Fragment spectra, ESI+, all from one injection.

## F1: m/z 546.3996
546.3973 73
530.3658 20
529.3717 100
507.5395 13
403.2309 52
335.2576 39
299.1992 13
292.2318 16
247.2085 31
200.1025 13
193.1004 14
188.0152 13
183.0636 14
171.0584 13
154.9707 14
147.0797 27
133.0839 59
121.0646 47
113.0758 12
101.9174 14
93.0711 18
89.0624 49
Best ion formula, uncertain: C29H56NO8+. Observed at 8.7 min.

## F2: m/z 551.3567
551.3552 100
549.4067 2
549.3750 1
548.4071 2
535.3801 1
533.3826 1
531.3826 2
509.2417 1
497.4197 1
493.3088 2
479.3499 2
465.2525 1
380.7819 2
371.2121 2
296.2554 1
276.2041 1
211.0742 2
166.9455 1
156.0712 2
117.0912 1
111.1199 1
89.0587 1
Best ion formula, uncertain: C29H52NaO8+. Another ion of the same compound would help confirm this. Observed at 8.8 min.

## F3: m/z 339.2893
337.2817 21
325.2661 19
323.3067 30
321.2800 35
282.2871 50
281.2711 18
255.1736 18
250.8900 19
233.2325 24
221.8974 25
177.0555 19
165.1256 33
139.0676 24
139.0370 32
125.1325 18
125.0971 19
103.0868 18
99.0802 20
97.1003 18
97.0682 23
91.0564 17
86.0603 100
Small ions: 125.1325 C9H17+, 103.0868 C4H11N2O+, 86.0603 C4H8NO+. No formula scored well. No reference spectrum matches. Observed at 9.1 min.

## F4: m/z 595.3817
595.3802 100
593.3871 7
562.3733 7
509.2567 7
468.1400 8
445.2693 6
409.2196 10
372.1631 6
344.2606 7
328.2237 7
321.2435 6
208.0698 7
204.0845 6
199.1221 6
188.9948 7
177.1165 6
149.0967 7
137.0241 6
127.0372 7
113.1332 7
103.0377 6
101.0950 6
Best ion formula, uncertain: C31H56NaO9+. Another ion of the same compound would help confirm this. Observed at 8.8 min.

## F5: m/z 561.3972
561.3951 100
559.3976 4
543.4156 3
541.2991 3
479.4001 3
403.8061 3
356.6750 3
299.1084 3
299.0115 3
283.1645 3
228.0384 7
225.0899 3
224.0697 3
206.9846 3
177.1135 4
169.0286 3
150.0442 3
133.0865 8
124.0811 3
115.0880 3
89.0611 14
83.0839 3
Likely formula C28H58O9 ([M+Na]+, ion C28H58NaO9+). Observed at 9.1 min.

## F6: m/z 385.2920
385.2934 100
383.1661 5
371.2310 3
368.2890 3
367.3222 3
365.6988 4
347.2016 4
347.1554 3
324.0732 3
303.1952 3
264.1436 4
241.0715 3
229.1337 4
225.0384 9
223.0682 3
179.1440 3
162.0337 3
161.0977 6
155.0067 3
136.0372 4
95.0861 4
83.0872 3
Small ions: 95.0861 C7H11+. No formula scored well. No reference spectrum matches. Observed at 9.1 min.

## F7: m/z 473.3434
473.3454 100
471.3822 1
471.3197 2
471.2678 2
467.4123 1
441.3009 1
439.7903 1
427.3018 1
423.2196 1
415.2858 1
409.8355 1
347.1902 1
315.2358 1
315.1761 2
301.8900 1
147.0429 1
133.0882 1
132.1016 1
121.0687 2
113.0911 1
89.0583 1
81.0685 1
Best ion formula, uncertain: C24H50NaO7+. Another ion of the same compound would help confirm this. Observed at 9.0 min.

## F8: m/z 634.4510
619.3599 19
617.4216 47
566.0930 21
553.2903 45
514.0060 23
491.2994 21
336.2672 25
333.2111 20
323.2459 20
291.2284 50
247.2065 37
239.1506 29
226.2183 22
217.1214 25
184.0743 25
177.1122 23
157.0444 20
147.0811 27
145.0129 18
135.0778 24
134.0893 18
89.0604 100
Best ion formula, uncertain: C33H64NO10+. Observed at 8.7 min.

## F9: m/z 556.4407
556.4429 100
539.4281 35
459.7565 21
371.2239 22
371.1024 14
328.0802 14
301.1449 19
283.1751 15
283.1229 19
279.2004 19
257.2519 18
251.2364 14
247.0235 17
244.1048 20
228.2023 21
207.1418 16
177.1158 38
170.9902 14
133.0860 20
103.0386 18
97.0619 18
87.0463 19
Best ion formula, uncertain: C28H62NO9+. Observed at 8.5 min.

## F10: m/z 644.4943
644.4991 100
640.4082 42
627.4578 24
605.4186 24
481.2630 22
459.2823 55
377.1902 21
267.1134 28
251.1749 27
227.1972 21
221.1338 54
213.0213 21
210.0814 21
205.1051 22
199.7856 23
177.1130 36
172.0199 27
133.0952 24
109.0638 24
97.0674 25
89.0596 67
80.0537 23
Small ions: 89.0596 C4H9O2+. Often a marker: 89.0596 (polyethylene glycol unit); isomers are possible. No formula scored well. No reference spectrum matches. Observed at 8.5 min.

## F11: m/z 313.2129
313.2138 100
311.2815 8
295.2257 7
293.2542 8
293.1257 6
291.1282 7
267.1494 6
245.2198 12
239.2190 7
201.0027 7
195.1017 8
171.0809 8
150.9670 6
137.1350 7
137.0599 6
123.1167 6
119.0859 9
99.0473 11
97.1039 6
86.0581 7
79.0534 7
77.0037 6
Ion formula C19H30NaO2+; adduct and structure open. Another ion of the same compound would help confirm this. Observed at 8.8 min.

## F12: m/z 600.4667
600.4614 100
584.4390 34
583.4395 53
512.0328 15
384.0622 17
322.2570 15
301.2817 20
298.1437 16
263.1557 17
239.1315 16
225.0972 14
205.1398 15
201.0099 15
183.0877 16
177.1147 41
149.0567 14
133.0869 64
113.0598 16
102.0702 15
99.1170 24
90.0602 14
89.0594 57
Losses from the precursor: NH3 to 583.4395. Small ions: 113.0598 C6H9O2+, 99.1170 C7H15+, 89.0594 C4H9O2+. Often a marker: 89.0594 (polyethylene glycol unit); isomers are possible. No formula scored well. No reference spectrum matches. Observed at 9.0 min.

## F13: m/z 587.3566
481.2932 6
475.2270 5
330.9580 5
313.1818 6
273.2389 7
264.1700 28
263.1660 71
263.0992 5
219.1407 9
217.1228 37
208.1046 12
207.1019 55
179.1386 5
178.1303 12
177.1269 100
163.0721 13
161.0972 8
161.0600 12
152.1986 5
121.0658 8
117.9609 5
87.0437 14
Likely Cc1cc(CCC(=O)OCCOCCOCCOC(=O)CCc2cc(C)c(O)c(C(C)(C)C)c2)cc(C(C)(C)C)c1O (C34H50O8, [M+H]+). Likely class: Benzene and substituted derivatives. This scan alone may not settle the call. Observed at 9.3 min.
Candidates for C34H50O8 [M+H]+, with the chance of each: Cc1cc(CCC(=O)OCCOCCOCCOC(=O)CCc2cc(C)c(O)c(C(C)(C)C)c2)cc(C(C)(C)C)c1O: 0.86 | something else: 0.14
Annotated peaks: 481.2932: C30H41O5+ | 217.1228: C14H17O2+ | 207.1019: C12H15O3+ | 177.1269: C12H17O+ (*Cc1cc(C)c(O)c(C(C)(C)C)c1) | 161.0600: C10H9O2+ | 121.0658: C8H9O+ | 87.0437: C4H7O2+

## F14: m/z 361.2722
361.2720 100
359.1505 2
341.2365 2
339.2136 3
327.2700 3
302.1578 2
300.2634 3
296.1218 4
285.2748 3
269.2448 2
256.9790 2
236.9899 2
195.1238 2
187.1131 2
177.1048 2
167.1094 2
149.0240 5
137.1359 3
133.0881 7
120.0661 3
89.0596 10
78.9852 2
Small ions: 120.0661 C4H10NO3+, 89.0596 C4H9O2+. Often a marker: 89.0596 (polyethylene glycol unit); isomers are possible. No formula scored well. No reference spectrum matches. Observed at 9.1 min.

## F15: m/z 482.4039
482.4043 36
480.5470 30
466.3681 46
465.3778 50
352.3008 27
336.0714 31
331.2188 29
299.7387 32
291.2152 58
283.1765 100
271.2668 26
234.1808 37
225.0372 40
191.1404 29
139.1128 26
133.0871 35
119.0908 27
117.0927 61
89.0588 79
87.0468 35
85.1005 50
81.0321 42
Best ion formula, uncertain: C25H56NO7+. The call may need more than this one scan. Some main peaks are unassigned, so the spectrum may be mixed. Observed at 9.1 min.

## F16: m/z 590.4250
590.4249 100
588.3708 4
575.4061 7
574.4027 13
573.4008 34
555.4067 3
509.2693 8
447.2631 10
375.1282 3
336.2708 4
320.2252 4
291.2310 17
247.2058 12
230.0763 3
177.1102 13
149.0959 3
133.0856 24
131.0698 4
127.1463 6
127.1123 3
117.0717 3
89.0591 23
[M+NH4]+ of C31H56O9; best candidate, uncertain: CCCCCCCCCc1ccc(OCCOCCOCCOCCOCCOCCOCCOCCO)cc1. Observed at 8.8 min.
Candidates for C31H56O9 [M+NH4]+, with the chance of each: CCCCCCCCCc1ccc(OCCOCCOCCOCCOCCOCCOCCOCCO)cc1: 0.69 | something else: 0.31
Annotated peaks: 590.4249: precursor | 573.4008: C31H57O9+ (loss of NH3) | 291.2310: C19H31O2+ | 247.2058: C17H27O+ | 149.0959: C10H13O+ | 131.0698: C6H11O3+ | 127.1123: C8H15O+

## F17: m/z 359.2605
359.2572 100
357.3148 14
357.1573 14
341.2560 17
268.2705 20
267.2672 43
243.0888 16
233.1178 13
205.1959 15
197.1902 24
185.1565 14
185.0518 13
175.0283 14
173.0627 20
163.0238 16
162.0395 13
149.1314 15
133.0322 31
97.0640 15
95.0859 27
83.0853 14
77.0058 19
Small ions: 95.0859 C7H11+, 83.0853 C6H11+. No formula scored well. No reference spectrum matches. Observed at 8.7 min.

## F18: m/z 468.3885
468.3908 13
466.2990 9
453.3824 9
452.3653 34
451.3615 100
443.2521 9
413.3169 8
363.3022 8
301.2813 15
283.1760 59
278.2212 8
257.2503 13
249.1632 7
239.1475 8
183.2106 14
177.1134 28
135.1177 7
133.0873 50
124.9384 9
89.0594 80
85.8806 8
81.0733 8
Best ion formula, uncertain: C24H54NO7+. This scan alone may not settle the call. Observed at 9.0 min.
Candidates for C24H50O7 [M+NH4]+, with the chance of each: Hexaethylene glycol monododecyl ether, CCCCCCCCCCCCOCCOCCOCCOCCOCCOCCO: 0.32 | something else: 0.68
Annotated peaks: 468.3908: precursor | 451.3615: C24H51O7+ (loss of NH3) | 283.1760: C12H27O7+ | 183.2106: C13H27+ | 135.1177: C10H15+

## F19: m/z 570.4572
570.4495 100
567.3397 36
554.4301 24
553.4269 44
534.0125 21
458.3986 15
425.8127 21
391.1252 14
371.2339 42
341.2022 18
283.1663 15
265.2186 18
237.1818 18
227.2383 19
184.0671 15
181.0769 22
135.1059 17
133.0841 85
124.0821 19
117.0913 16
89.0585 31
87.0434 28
Small ions: 117.0913 C6H13O2+, 87.0434 C4H7O2+. No formula scored well. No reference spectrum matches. Observed at 9.2 min.

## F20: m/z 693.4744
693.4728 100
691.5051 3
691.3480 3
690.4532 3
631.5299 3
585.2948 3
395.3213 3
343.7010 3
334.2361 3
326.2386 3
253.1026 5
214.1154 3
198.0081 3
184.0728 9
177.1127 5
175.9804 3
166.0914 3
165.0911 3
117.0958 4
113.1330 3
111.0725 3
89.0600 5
Small ions: 113.1330 C8H17+, 89.0600 C4H9O2+. Often a marker: 89.0600 (polyethylene glycol unit); isomers are possible. No formula scored well. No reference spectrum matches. Observed at 9.0 min.

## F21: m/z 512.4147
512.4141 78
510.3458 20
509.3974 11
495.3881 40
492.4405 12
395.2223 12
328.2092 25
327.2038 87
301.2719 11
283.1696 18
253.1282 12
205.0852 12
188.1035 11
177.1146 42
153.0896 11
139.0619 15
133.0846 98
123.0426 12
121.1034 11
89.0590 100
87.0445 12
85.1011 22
Best ion formula, uncertain: C26H58NO8+. Observed at 8.9 min.

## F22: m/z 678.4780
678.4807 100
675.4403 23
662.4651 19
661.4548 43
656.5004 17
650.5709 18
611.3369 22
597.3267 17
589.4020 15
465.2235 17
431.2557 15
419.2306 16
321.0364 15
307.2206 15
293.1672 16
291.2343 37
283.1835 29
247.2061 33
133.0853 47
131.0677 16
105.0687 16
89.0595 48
Best ion formula, uncertain: C35H68NO11+. The call may need more than this one scan. Observed at 8.7 min.

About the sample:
MS platform: maXis 4G
Run type: blank
Data set: Nobel twin study blood plasma
